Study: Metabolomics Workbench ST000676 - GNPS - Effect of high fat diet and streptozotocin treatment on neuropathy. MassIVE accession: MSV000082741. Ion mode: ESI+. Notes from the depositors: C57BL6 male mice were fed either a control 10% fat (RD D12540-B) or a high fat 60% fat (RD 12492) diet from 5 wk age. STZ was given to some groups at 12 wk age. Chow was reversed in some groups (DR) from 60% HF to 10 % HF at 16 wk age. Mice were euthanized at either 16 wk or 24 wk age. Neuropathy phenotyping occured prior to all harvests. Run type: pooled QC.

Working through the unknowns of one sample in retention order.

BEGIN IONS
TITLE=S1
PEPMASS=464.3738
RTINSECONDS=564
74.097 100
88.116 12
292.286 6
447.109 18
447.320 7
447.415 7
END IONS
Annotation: Composition C28H50NO4+; not identified further. This scan alone may not settle the call.
Peak assignments: m/z 74.097 C4H12N+

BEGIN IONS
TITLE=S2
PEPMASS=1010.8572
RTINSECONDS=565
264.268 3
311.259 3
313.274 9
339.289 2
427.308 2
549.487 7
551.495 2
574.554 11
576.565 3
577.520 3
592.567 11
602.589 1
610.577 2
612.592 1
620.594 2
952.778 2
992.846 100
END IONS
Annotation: [M+H]+ of C60H115NO10; a weak lead is CCCCCCCCCCCC=CC(O)C(COC1OC(CO)C(O)C(O)C1OC(=O)CCCCCCCCCCCCCCC)NC(=O)C(O)CCCCCCCCCCCCCCCCCCCC or something close to it. Class: Sphingolipids.
Candidates for C60H115NO10 [M+H]+, with the chance of each: 0.27 CCCCCCCCCCCCCC=CC(O)C(COC1OC(CO)C(O)C(O)C1OC(=O)CCCCCCCCCCCCCCC)NC(=O)C(O)CCCCCCCCCCCCCCCCCC; 0.03 CCCCCCCCCCCC=CC(O)C(COC1OC(CO)C(O)C(O)C1OC(=O)CCCCCCCCCCCCCCC)NC(=O)C(O)CCCCCCCCCCCCCCCCCCCC; 0.70 something else
Peak assignments: m/z 313.274 C19H37O3+; m/z 574.554 C38H72NO2+; m/z 592.567 C38H74NO3+; m/z 992.846 C60H114NO9+ (H2O lost)

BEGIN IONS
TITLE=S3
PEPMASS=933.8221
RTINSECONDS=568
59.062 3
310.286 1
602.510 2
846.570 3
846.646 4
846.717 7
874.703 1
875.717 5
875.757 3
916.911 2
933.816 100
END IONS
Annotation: Composition C57H109N2O7+; not identified further. Another ion of the same compound would help confirm this.

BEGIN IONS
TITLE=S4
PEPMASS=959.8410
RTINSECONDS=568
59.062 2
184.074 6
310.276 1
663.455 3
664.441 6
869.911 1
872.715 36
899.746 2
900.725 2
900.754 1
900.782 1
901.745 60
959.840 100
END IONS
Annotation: Ion formula probably C59H111N2O7+. Another ion of the same compound would help confirm this.

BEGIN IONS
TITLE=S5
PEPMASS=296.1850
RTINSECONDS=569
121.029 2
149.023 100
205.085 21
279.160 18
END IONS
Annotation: [M+NH4]+ of C16H22O4; probably Dibutyl phthalate, CCCCOC(=O)c1ccccc1C(=O)OCCCC or a near isomer. Class: Benzene and substituted derivatives.
Candidates for C16H22O4 [M+NH4]+, with the chance of each: 0.45 Dibutyl phthalate, CCCCOC(=O)c1ccccc1C(=O)OCCCC; 0.03 Diisobutyl phthalate, CC(C)COC(=O)c1ccccc1C(=O)OCC(C)C; 0.52 something else
Peak assignments: m/z 149.023 C8H5O3+; m/z 279.160 C16H23O4+ (NH3 lost)

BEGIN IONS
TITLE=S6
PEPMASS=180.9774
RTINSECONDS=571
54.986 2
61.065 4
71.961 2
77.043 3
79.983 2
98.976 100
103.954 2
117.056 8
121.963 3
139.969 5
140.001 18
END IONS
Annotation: Likely inorganic or metal-containing ion.

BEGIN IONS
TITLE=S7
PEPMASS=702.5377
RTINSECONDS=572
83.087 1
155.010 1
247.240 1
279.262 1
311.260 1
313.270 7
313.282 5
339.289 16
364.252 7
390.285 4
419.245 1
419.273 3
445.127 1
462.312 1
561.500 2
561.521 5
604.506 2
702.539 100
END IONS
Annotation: C39H77NO7P+; most likely C39H76NO7P as [M+H]+. No structure assigned. Class: Glycerophospholipids.
Peak assignments: m/z 155.010 C3H8O5P+; m/z 247.240 C18H31+; m/z 339.289 C21H39O3+; m/z 561.500 C33H70O4P+; m/z 561.521 C37H69O3+; m/z 604.506 C34H71NO5P+ (C5H6O2 lost); m/z 702.539 C39H77NO7P+ precursor

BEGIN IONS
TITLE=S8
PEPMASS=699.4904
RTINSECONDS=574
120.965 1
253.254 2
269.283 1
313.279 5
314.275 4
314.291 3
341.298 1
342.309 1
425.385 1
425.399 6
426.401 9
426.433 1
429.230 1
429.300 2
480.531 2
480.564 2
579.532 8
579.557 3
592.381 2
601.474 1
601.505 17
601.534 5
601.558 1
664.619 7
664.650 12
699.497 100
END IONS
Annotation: Ion formula probably C37H73NaO8P+. This scan alone may not settle the call.

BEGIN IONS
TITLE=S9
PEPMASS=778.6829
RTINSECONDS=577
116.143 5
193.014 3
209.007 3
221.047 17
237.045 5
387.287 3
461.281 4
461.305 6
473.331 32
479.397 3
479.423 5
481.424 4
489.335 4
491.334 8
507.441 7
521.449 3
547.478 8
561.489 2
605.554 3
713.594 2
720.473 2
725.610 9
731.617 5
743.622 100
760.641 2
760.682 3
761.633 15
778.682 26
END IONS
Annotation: Ion formula probably C48H90NO6+. What was isolated is the M+2 isotope of that ion.

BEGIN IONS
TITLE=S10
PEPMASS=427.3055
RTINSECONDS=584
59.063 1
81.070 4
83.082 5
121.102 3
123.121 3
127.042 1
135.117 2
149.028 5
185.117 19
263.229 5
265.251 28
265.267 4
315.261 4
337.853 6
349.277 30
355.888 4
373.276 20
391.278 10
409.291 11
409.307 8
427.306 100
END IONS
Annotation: Ion formula probably C24H43O6+. This scan alone may not settle the call.

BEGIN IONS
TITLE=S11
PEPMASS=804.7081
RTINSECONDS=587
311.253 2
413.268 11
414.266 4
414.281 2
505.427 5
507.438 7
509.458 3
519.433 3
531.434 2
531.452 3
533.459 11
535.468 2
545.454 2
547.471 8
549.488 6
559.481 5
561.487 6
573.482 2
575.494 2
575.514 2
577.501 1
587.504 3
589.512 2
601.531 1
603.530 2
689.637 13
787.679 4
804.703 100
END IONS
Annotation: Composition C50H94NO6+; not identified further. Class: Glycerolipids.
Peak assignments: m/z 413.268 C26H37O4+; m/z 505.427 C32H57O4+; m/z 507.438 C32H59O4+; m/z 509.458 C32H61O4+; m/z 533.459 C34H61O4+; m/z 535.468 C34H63O4+; m/z 545.454 C35H61O4+; m/z 547.471 C35H63O4+; m/z 549.488 C35H65O4+; m/z 561.487 C36H65O4+; m/z 587.504 C38H67O4+; m/z 603.530 C39H71O4+; m/z 787.679 C50H91O6+ (NH3 lost); m/z 804.703 C50H94NO6+ precursor

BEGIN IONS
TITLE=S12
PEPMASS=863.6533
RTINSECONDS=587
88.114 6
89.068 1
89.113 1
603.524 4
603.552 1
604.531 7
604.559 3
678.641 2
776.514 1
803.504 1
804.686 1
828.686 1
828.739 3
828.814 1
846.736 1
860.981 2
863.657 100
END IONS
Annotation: Ion formula probably C53H92KO6+. Another ion of the same compound would help confirm this.

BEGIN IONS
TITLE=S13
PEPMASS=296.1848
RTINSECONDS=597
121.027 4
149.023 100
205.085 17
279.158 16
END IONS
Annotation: [M+NH4]+ of C16H22O4; probably Dibutyl phthalate, CCCCOC(=O)c1ccccc1C(=O)OCCCC or a near isomer. Class: Benzene and substituted derivatives.
Candidates for C16H22O4 [M+NH4]+, with the chance of each: 0.45 Dibutyl phthalate, CCCCOC(=O)c1ccccc1C(=O)OCCCC; 0.03 Diisobutyl phthalate, CC(C)COC(=O)c1ccccc1C(=O)OCC(C)C; 0.52 something else
Peak assignments: m/z 149.023 C8H5O3+; m/z 279.158 C16H23O4+ (NH3 lost)

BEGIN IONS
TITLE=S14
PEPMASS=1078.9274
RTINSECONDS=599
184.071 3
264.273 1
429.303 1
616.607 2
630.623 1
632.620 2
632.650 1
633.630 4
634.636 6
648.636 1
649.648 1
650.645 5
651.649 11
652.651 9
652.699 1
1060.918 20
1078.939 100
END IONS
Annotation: Ion formula probably C65H124NO10+. This scan alone may not settle the call.

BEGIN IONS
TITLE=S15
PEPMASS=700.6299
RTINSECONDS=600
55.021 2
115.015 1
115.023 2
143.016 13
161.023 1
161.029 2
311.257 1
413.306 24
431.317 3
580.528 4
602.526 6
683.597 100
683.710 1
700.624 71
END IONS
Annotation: [M+NH4]+ of C42H82O4S; a weak lead is octadecyl 3-(3-octadecoxy-3-oxopropyl)sulfanylpropanoate, CCCCCCCCCCCCCCCCCCOC(=O)CCSCCC(=O)OCCCCCCCCCCCCCCCCCC or something close to it.
Candidates for C42H82O4S [M+NH4]+, with the chance of each: 0.52 octadecyl 3-(3-octadecoxy-3-oxopropyl)sulfanylpropanoate, CCCCCCCCCCCCCCCCCCOC(=O)CCSCCC(=O)OCCCCCCCCCCCCCCCCCC; 0.11 CC(C)CCCCCCCCCCCCCCCOC(=O)CCSCCC(=O)OCCCCCCCCCCCCCCCC(C)C; 0.37 something else
Peak assignments: m/z 143.016 C6H7O2S+; m/z 683.597 C42H83O4S+ (NH3 lost); m/z 700.624 C42H86NO4S+ precursor
